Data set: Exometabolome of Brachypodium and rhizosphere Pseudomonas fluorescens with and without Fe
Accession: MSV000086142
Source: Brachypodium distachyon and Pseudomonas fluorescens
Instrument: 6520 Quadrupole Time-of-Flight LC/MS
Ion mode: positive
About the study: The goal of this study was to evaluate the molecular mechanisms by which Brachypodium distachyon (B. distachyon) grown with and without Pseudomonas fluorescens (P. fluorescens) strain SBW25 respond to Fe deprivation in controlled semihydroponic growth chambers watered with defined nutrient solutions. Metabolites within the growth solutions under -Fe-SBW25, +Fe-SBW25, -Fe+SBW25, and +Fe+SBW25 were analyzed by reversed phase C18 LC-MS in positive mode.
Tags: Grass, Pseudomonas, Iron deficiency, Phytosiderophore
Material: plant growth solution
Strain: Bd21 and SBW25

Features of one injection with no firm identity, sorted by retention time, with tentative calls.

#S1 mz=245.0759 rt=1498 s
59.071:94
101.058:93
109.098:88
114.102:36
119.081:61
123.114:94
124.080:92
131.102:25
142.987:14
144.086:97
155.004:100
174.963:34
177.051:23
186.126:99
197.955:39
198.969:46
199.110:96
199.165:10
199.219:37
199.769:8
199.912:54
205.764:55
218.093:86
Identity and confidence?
Best ion formula, uncertain: C12H14NaO4+. This scan alone may not settle the call. Some main peaks are unassigned, so the spectrum may be mixed.

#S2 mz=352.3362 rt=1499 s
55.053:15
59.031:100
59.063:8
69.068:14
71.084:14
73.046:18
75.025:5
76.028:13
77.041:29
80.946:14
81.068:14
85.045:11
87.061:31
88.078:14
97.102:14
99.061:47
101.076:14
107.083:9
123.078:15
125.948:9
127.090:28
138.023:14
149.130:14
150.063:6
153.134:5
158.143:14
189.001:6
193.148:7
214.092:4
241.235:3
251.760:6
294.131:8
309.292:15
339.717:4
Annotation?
Fragments with one fitting formula: 81.068 C6H9+, 71.084 C5H11+, 55.053 C4H7+.

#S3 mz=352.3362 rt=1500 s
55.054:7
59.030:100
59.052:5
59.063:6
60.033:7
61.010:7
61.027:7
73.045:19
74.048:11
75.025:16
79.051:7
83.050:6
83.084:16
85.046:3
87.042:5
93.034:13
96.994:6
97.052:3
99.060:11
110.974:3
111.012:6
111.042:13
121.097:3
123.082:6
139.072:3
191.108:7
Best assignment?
Fragments with one fitting formula: 61.027 C2H5O2+, 55.054 C4H7+.

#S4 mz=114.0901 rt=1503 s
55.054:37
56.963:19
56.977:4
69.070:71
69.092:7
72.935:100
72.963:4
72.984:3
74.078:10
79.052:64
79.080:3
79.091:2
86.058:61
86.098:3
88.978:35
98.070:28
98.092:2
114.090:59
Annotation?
C6H12NO+; most likely C6H11NO as [M+H]+. No structure assigned.

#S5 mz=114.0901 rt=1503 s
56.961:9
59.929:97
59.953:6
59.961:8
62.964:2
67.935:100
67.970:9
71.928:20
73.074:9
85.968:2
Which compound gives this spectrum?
Composition C6H12NO+; not identified further. This scan alone may not settle the call. Some main peaks are unassigned, so the spectrum may be mixed.

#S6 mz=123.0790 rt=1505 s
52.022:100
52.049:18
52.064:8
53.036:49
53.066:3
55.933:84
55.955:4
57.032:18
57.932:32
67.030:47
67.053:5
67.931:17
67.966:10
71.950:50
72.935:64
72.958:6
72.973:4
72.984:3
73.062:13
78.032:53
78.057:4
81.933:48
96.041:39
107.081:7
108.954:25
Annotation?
Best ion formula, uncertain: C8H11O+. This scan alone may not settle the call. Some main peaks are unassigned, so the spectrum may be mixed.

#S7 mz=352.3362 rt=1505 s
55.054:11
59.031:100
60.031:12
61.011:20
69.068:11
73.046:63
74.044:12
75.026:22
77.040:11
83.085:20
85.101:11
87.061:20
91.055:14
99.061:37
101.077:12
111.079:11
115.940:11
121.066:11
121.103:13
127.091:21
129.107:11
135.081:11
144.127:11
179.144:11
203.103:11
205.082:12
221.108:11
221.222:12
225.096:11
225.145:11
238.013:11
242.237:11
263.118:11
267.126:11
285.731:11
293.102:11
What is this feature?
Fragments with one fitting formula: 85.101 C6H13+, 83.085 C6H11+, 55.054 C4H7+.

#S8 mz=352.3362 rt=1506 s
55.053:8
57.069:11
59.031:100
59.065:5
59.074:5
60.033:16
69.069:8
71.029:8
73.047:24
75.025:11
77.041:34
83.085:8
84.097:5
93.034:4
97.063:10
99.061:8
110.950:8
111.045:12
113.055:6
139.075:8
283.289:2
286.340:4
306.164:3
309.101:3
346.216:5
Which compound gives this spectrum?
Fragments with one fitting formula: 83.085 C6H11+, 69.069 C5H9+, 57.069 C4H9+.

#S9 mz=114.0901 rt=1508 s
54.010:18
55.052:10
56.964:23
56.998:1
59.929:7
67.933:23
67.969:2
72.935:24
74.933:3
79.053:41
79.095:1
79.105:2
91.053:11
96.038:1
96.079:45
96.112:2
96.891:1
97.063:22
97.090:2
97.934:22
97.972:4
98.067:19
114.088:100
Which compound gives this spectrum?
Neutral losses: NH3 to 97.063, H2O to 96.079, H2O + NH3 to 79.053.

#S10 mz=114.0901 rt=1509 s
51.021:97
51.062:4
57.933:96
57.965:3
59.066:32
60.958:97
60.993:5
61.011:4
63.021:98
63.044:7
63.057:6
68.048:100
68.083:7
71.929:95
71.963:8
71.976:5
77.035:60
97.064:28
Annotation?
Best ion formula, uncertain: C6H12NO+. Some main peaks are unassigned, so the spectrum may be mixed.

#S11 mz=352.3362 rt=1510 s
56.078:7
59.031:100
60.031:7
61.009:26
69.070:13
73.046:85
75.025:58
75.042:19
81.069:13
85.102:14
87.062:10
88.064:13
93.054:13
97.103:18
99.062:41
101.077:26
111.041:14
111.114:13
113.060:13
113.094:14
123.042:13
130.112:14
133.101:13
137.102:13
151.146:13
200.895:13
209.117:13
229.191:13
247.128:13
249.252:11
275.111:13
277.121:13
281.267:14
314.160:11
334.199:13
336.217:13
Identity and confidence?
Fragments with one fitting formula: 151.146 C11H19+, 93.054 C3H9O3+, 81.069 C6H9+, 69.070 C5H9+.

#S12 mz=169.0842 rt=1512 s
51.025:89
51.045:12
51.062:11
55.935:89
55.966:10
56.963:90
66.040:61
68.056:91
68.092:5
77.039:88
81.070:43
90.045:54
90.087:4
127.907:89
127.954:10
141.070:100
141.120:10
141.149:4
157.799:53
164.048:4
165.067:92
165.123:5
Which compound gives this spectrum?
Composition C9H13O3+; not identified further. This scan alone may not settle the call. Some main peaks are unassigned, so the spectrum may be mixed.

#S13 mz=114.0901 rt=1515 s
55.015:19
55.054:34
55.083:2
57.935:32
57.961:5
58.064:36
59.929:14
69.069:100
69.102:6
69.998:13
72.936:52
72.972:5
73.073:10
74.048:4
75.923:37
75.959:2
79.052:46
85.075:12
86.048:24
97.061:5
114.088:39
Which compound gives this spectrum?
C6H12NO+; most likely C6H11NO as [M+H]+. No structure assigned.

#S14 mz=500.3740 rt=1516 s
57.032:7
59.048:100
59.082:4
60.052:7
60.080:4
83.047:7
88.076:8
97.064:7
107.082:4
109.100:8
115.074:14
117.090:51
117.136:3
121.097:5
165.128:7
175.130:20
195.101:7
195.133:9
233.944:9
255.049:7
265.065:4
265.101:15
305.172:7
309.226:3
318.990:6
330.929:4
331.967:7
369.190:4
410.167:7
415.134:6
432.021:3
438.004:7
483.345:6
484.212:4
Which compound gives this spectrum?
Likely PPG (8), CC(O)COC(C)COC(C)COC(C)COC(C)COC(C)COC(C)COC(C)CO (C24H50O9, [M+NH4]+).
Candidates for C24H50O9 [M+NH4]+, with the chance of each: 0.83 PPG (8), CC(O)COC(C)COC(C)COC(C)COC(C)COC(C)COC(C)COC(C)CO | 0.17 none of these
Peak formulas, by exact mass: 195.101 C11H15O3+ | 175.130 C9H19O3+ | 117.090 C6H13O2+ | 115.074 C6H11O2+ | 109.100 C8H13+ | 97.064 C6H9O+ | 59.048 C3H7O+ | 57.032 C3H5O+

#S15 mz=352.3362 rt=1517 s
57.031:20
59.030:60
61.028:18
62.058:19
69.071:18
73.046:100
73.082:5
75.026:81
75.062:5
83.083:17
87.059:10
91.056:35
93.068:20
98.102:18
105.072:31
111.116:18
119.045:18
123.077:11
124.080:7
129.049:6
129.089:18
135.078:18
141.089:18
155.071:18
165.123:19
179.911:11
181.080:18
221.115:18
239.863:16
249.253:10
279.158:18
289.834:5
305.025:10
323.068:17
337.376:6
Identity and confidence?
Fragments with one fitting formula: 111.116 C8H15+, 61.028 C2H5O2+.
